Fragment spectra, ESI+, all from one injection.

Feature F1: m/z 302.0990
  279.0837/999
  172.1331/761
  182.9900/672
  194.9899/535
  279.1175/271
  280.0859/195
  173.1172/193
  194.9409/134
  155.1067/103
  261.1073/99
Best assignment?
By mass alone: 155.1067 C9H15O2+. Retention time: 427 s.

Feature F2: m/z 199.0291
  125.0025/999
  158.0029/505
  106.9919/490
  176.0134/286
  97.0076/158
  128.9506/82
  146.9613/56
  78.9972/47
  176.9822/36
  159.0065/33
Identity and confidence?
Likely inorganic or metal-containing ion. This scan alone may not settle the call. (p = 0.78). Retention time: 426 s.

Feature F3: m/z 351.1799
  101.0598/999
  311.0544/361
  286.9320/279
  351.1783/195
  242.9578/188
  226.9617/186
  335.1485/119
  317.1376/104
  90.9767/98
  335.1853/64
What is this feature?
Ion formula probably C19H27O6+. This scan alone may not settle the call. (p = 0.85). Retention time: 427 s.
Peak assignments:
  101.0598 C5H9O2+
  317.1376 C18H21O5+ (CH6O lost)
  335.1485 C18H23O6+ (CH4 lost)
  351.1783 C19H27O6+ (precursor)

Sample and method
Source given for the study: environmental samples
Instrument: Q Exactive
Preparation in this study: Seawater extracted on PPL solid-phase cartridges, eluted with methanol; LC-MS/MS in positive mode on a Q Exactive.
Material: seawater dissolved organic matter
Method: positive mode
Extract: PPL solid-phase extraction
Data set: Marine DOM Hawaii K-Bay Survey
Keywords: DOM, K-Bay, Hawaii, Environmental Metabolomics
